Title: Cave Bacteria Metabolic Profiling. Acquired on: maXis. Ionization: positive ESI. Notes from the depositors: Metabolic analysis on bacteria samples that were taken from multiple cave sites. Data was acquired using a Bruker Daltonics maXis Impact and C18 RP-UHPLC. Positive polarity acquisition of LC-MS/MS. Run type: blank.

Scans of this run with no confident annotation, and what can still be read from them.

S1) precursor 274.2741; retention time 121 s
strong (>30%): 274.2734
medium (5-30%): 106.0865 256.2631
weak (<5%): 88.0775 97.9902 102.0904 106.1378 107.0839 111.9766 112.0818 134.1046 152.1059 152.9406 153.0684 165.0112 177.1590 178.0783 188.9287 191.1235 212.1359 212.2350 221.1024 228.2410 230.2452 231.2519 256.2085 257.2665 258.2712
Tentative composition C16H36NO2+. Confidence 0.85.
Ranked candidates: Palmitic acid, CCCCCCCCCCCCCCCC(=O)O as [M+NH4]+, p=0.24; Lauryldiethanolamine, CCCCCCCCCCCCN(CCO)CCO as [M+H]+, p=0.08; Methyl pentadecanoate, CCCCCCCCCCCCCCC(=O)OC as [M+NH4]+, p=0.03; none of these, p=0.65
Peaks: m/z 274.2734 C16H36NO2+ precursor; m/z 256.2631 C16H34NO+; m/z 212.2350 C14H30N+; m/z 107.0839 C8H11+; m/z 106.0865 C4H12NO2+; m/z 102.0904 C5H12NO+; m/z 88.0775 C4H10NO+

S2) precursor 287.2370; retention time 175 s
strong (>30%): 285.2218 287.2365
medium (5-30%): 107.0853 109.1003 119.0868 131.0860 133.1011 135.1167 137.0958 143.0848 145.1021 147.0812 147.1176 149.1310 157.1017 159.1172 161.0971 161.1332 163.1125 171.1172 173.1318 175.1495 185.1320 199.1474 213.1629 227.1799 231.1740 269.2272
Ion formula C20H31O+; adduct and structure open. Confidence 1.00.
Peaks: m/z 287.2365 C20H31O+ precursor; m/z 269.2272 C20H29+; m/z 231.1740 C16H23O+; m/z 227.1799 C17H23+; m/z 213.1629 C16H21+; m/z 199.1474 C15H19+; m/z 185.1320 C14H17+; m/z 175.1495 C13H19+; m/z 173.1318 C13H17+; m/z 171.1172 C13H15+; m/z 163.1125 C11H15O+; m/z 161.1332 C12H17+; m/z 161.0971 C11H13O+; m/z 159.1172 C12H15+; m/z 157.1017 C12H13+; m/z 149.1310 C11H17+; m/z 147.1176 C11H15+; m/z 147.0812 C10H11O+; m/z 145.1021 C11H13+; m/z 143.0848 C11H11+; m/z 137.0958 C9H13O+; m/z 135.1167 C10H15+; m/z 133.1011 C10H13+; m/z 131.0860 C10H11+; m/z 119.0868 C9H11+; m/z 109.1003 C8H13+; m/z 107.0853 C8H11+

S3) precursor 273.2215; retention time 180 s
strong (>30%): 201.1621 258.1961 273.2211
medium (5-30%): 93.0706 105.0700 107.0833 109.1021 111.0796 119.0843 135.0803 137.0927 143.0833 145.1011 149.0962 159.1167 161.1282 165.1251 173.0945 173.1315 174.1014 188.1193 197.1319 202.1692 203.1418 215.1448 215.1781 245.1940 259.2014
Tentative composition C19H29O+. A better scan would help confirm this. Confidence 0.83.
Peaks: m/z 273.2211 C19H29O+ precursor; m/z 215.1781 C16H23+; m/z 215.1448 C15H19O+; m/z 203.1418 C14H19O+; m/z 201.1621 C15H21+; m/z 173.1315 C13H17+; m/z 173.0945 C12H13O+; m/z 159.1167 C12H15+; m/z 149.0962 C10H13O+; m/z 145.1011 C11H13+; m/z 135.0803 C9H11O+; m/z 119.0843 C9H11+; m/z 111.0796 C7H11O+; m/z 109.1021 C8H13+; m/z 105.0700 C8H9+; m/z 93.0706 C7H9+

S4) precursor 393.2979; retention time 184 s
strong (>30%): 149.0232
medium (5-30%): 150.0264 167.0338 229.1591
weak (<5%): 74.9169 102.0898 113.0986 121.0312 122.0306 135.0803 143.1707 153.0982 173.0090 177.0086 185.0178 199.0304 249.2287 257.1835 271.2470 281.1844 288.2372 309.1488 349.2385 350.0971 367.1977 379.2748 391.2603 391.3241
Tentative composition C22H42NaO4+. A better scan would help confirm this.

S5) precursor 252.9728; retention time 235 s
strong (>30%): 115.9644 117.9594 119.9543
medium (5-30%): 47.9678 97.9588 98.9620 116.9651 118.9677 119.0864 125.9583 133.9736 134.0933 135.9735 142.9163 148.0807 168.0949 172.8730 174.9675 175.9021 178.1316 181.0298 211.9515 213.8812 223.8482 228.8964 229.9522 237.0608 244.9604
Reads as inorganic or metal-containing ion. A better scan would help confirm this. Confidence 0.76.

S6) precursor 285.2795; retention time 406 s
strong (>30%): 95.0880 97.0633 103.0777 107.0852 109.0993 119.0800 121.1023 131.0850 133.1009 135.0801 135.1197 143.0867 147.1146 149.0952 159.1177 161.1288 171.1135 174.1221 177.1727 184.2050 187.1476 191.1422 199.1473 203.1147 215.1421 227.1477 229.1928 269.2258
Tentative composition C18H37O2+. A better scan would help confirm this. Some main peaks are unassigned, so the spectrum may be mixed.

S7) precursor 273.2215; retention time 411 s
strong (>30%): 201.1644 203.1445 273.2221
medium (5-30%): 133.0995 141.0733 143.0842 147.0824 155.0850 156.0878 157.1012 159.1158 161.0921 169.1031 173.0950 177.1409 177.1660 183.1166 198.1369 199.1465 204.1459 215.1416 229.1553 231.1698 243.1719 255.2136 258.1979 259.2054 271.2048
Tentative composition C19H29O+.

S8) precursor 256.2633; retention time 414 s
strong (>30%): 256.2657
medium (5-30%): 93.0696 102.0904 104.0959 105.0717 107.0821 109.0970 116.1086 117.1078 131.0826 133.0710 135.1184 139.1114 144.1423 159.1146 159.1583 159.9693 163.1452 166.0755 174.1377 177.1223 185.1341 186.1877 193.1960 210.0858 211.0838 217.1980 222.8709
Tentative composition C16H34NO+.

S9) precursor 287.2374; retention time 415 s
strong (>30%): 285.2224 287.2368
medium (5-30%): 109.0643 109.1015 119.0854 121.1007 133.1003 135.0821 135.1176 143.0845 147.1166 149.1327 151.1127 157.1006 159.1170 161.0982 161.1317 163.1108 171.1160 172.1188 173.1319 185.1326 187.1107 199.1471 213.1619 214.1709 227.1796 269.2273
Ion formula C20H31O+; adduct and structure open. Confidence 1.00.
Peaks: m/z 287.2368 C20H31O+ precursor; m/z 269.2273 C20H29+; m/z 227.1796 C17H23+; m/z 213.1619 C16H21+; m/z 199.1471 C15H19+; m/z 187.1107 C13H15O+; m/z 185.1326 C14H17+; m/z 173.1319 C13H17+; m/z 171.1160 C13H15+; m/z 163.1108 C11H15O+; m/z 161.1317 C12H17+; m/z 159.1170 C12H15+; m/z 157.1006 C12H13+; m/z 151.1127 C10H15O+; m/z 149.1327 C11H17+; m/z 147.1166 C11H15+; m/z 143.0845 C11H11+; m/z 135.1176 C10H15+; m/z 135.0821 C9H11O+; m/z 133.1003 C10H13+; m/z 121.1007 C9H13+; m/z 119.0854 C9H11+; m/z 109.1015 C8H13+; m/z 109.0643 C7H9O+

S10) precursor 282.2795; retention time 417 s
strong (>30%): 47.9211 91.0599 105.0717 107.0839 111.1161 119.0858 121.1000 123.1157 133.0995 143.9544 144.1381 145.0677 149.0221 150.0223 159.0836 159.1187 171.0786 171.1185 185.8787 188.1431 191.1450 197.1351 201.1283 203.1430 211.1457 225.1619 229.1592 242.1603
Tentative composition C18H36NO+. A better scan would help confirm this. Some main peaks are unassigned, so the spectrum may be mixed.

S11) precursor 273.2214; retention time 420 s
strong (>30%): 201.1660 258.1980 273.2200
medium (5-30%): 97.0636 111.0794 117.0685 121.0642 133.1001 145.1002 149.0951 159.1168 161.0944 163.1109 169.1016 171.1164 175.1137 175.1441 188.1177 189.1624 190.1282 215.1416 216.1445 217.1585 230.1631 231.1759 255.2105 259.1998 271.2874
C19H29O+; most likely C19H28O as [M+H]+. No structure assigned. Confidence 0.83.
Peaks: m/z 273.2200 C19H29O+ precursor; m/z 255.2105 C19H27+; m/z 231.1759 C16H23O+; m/z 217.1585 C15H21O+; m/z 215.1416 C15H19O+; m/z 201.1660 C15H21+; m/z 189.1624 C14H21+; m/z 175.1137 C12H15O+; m/z 171.1164 C13H15+; m/z 163.1109 C11H15O+; m/z 161.0944 C11H13O+; m/z 159.1168 C12H15+; m/z 149.0951 C10H13O+; m/z 145.1002 C11H13+; m/z 133.1001 C10H13+; m/z 121.0642 C8H9O+; m/z 117.0685 C9H9+; m/z 111.0794 C7H11O+; m/z 97.0636 C6H9O+

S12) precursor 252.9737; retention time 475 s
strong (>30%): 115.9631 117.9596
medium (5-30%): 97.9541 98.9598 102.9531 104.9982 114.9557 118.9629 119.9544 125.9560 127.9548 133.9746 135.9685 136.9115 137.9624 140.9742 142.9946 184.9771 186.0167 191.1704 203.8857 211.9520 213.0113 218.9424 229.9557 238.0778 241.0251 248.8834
Reads as inorganic or metal-containing ion. A better scan would help confirm this. Confidence 0.70.

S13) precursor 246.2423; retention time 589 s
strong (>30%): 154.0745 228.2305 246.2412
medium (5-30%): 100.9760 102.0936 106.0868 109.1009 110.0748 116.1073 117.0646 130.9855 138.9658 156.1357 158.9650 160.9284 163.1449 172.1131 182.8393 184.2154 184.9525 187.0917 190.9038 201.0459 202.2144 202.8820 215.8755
Tentative composition C14H32NO2+.

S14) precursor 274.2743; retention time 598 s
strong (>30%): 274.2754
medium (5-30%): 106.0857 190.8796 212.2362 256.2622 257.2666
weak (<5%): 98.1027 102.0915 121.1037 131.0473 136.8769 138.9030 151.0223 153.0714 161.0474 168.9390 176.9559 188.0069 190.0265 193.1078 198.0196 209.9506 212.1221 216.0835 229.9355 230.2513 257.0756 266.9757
Ion formula C16H36NO2+; adduct and structure open.

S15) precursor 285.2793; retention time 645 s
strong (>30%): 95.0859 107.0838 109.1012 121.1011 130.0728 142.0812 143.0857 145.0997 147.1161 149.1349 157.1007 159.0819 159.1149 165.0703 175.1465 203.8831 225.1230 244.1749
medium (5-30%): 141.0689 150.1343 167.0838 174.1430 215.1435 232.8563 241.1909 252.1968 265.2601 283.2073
Tentative composition C18H37O2+. Some main peaks are unassigned, so the spectrum may be mixed.

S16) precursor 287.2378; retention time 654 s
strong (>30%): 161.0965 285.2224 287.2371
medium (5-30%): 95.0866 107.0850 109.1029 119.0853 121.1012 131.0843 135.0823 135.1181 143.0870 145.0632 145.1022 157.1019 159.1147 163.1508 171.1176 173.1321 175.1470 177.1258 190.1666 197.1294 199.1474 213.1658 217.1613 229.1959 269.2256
Ion formula C20H31O+; adduct and structure open. Confidence 1.00.
Peaks: m/z 287.2371 C20H31O+ precursor; m/z 269.2256 C20H29+; m/z 229.1959 C17H25+; m/z 217.1613 C15H21O+; m/z 213.1658 C16H21+; m/z 199.1474 C15H19+; m/z 177.1258 C12H17O+; m/z 175.1470 C13H19+; m/z 173.1321 C13H17+; m/z 171.1176 C13H15+; m/z 161.0965 C11H13O+; m/z 157.1019 C12H13+; m/z 145.1022 C11H13+; m/z 145.0632 C10H9O+; m/z 143.0870 C11H11+; m/z 135.1181 C10H15+; m/z 135.0823 C9H11O+; m/z 131.0843 C10H11+; m/z 121.1012 C9H13+; m/z 119.0853 C9H11+; m/z 109.1029 C8H13+; m/z 107.0850 C8H11+; m/z 95.0866 C7H11+

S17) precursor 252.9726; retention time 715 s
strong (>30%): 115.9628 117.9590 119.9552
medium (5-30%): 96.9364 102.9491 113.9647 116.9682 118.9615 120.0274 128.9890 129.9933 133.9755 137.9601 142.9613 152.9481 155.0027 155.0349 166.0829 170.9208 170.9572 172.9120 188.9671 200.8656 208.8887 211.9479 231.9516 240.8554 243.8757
Reads as inorganic or metal-containing ion. A better scan would help confirm this. Confidence 0.78.

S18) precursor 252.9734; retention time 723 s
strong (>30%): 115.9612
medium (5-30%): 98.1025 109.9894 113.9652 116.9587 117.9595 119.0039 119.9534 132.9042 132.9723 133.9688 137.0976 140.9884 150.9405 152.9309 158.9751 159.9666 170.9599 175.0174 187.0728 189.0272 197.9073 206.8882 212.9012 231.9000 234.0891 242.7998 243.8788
Reads as inorganic or metal-containing ion. A better scan would help confirm this. Confidence 0.72.

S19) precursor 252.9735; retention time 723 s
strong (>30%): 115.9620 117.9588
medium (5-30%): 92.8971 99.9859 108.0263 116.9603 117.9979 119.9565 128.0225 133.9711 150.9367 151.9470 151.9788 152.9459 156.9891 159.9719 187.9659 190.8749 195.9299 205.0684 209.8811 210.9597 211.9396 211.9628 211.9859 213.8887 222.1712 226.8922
Reads as inorganic or metal-containing ion. A better scan would help confirm this. Confidence 0.66.
